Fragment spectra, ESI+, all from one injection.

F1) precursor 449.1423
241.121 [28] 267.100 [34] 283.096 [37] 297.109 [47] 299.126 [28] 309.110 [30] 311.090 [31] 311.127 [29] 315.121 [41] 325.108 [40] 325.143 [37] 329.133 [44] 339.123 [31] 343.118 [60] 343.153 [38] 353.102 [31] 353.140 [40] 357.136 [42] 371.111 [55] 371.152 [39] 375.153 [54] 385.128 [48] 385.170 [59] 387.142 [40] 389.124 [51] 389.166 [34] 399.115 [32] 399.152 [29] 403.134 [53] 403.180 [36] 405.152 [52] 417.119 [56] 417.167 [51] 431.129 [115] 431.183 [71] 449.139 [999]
Precursor loses CO2 to 405.152. Retention 244 s.

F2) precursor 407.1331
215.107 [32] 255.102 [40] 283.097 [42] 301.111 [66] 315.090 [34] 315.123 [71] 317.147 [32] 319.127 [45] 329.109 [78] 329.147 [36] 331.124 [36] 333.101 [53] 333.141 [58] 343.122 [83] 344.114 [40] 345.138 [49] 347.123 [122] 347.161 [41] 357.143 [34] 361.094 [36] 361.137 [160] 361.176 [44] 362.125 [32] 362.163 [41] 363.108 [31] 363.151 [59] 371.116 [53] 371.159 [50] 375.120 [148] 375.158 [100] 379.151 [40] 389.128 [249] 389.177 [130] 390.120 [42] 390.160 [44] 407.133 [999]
Ion formula probably C20H23O9+. A better scan would help confirm this. Retention 203 s.

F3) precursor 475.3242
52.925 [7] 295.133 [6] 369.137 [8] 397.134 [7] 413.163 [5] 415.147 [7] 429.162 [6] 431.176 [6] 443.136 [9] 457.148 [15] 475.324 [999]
Ion formula probably C24H44N4NaO4+. Another ion of the same compound would help confirm this. Retention 249 s.

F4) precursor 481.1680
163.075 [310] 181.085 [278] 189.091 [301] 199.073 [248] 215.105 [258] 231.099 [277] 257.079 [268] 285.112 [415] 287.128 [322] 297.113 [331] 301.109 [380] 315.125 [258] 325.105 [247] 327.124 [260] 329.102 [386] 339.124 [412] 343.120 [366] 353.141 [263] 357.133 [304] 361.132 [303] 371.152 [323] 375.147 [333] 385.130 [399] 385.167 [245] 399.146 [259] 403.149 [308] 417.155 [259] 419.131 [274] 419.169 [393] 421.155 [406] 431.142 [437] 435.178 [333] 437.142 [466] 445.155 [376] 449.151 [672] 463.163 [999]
Unknown. Retention 262 s.

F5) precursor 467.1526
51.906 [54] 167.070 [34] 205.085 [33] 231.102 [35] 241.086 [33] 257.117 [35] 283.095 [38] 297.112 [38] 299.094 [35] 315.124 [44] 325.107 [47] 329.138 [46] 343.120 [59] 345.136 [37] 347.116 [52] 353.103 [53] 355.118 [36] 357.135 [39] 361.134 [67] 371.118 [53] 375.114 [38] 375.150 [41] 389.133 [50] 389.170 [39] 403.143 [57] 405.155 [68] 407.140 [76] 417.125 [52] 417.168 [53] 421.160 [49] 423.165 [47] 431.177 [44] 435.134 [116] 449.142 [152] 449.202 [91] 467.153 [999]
Ion formula probably C22H27O11+. A better scan would help confirm this. Retention 243 s.

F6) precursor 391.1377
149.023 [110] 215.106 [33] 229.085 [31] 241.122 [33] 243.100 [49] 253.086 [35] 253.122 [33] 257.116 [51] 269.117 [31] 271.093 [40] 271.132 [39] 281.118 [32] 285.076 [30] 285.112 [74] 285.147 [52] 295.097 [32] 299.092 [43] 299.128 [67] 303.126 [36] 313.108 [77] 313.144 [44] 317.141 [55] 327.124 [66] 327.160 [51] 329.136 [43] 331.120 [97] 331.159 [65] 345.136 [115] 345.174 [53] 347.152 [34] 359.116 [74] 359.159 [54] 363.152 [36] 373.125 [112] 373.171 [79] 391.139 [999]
Likely formula C20H22O8 ([M+H]+, ion C20H23O8+). Retention 261 s.

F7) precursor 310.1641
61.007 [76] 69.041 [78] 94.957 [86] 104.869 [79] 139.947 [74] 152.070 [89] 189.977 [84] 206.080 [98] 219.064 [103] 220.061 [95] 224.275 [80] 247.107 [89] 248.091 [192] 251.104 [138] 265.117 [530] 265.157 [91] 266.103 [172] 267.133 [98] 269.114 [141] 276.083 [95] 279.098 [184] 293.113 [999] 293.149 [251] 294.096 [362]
Ion formula probably C16H24NO5+. Another ion of the same compound would help confirm this. Some main peaks are unassigned, so the spectrum may be mixed. Retention 94 s.

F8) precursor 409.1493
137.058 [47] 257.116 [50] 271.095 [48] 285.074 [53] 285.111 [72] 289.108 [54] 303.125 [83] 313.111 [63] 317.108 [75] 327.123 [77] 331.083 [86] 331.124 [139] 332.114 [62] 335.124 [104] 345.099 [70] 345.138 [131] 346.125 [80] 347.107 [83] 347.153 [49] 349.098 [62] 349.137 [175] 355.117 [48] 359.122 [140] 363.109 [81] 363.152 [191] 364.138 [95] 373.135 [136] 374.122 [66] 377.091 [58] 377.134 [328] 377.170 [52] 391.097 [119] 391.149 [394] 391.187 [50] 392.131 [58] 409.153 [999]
Precursor loses 3 H2O to 355.117. Retention 200 s.

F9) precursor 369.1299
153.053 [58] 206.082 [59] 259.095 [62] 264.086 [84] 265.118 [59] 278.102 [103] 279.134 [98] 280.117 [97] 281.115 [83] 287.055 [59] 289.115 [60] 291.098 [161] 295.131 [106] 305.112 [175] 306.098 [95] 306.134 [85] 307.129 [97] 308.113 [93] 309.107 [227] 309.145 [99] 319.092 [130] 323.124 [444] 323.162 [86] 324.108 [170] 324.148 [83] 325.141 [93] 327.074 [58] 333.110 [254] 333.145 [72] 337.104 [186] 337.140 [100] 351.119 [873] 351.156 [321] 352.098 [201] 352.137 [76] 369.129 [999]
Precursor loses H2O to 351.119, CH4O to 337.104, CH2O2 to 323.124, C2H4O2 to 309.107. Retention 133 s.

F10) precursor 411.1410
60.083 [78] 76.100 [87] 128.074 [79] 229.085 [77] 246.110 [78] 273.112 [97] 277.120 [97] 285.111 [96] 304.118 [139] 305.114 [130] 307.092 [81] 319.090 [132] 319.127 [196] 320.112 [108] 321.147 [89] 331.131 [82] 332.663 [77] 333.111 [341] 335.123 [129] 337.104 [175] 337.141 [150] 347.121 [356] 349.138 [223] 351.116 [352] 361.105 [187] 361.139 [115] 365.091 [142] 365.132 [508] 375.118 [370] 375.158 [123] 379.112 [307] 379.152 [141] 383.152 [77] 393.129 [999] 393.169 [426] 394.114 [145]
Precursor loses NH3 to 394.114, H2O to 393.129, 2 H2O to 375.118. Retention 144 s.

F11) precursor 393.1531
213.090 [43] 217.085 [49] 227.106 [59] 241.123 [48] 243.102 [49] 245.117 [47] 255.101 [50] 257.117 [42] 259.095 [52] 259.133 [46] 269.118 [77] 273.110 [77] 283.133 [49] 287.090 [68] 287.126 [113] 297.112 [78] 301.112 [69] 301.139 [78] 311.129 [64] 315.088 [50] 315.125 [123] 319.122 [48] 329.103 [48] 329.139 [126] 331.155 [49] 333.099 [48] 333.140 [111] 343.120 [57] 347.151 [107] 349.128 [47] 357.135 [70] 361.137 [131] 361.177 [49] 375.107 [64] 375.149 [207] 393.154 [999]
Ion formula probably C20H25O8+. Retention 263 s.

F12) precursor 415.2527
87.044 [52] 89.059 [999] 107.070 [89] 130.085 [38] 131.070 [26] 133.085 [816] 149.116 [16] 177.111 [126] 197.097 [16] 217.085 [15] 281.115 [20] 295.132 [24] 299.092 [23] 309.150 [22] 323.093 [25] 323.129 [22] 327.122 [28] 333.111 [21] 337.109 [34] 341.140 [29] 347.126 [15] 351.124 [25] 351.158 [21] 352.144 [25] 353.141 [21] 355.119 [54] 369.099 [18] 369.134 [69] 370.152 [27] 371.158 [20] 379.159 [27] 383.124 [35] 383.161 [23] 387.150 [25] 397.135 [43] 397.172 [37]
Likely Nonaethylene glycol, OCCOCCOCCOCCOCCOCCOCCOCCOCCO (C18H38O10, [M+H]+). Class: Organooxygen compounds. Retention 207 s.
Fragment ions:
177.111 C8H17O4+ (piece *CCOCCOCCOCCO)
133.085 C6H13O3+ (piece *CCOCCOCCO)
107.070 C4H11O3+ (piece *OCCOCCO)
89.059 C4H9O2+ (piece *CCOCCO)
87.044 C4H7O2+
Candidates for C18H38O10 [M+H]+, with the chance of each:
Nonaethylene glycol, OCCOCCOCCOCCOCCOCCOCCOCCOCCO: 0.89
none of these: 0.11

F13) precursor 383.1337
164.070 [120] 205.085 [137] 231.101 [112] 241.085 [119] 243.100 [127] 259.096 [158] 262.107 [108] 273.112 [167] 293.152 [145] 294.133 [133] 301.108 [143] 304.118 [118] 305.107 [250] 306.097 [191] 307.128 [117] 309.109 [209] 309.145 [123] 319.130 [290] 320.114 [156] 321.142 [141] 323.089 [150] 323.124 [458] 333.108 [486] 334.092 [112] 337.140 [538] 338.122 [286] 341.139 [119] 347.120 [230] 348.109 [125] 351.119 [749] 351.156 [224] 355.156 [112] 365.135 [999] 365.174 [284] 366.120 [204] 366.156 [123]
Likely metal adduct ion. Retention 190 s.

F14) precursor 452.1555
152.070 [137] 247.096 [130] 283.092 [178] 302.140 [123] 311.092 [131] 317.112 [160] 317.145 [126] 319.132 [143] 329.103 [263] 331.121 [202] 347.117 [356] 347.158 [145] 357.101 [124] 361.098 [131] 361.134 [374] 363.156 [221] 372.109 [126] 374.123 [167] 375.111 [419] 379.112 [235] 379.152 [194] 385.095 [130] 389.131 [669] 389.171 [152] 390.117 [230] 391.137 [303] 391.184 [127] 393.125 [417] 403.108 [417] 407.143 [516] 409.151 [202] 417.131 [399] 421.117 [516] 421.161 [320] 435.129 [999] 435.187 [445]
Precursor loses NH3 to 435.129. Small ions: 152.070 C8H10NO2+. Retention 184 s.

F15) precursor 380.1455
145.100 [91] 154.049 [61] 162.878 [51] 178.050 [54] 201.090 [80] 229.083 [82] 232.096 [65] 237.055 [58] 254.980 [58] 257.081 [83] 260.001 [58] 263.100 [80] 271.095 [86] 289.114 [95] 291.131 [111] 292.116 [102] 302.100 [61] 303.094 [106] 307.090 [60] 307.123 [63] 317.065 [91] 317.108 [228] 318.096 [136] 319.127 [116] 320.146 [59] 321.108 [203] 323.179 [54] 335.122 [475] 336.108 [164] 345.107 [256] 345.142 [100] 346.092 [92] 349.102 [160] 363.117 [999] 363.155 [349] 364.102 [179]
Precursor loses CH5N to 349.102, H2O + NH3 to 345.107. Retention 105 s.

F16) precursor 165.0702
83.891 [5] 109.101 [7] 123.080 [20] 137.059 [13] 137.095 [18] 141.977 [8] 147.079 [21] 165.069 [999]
No confident match or formula. Retention 95 s.

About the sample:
Source given for the study: environmental samples
Acquired on: Q Exactive
Material: deep seawater dissolved organic matter
Setting: Station M, Pacific, deep water (>500 m)
Project: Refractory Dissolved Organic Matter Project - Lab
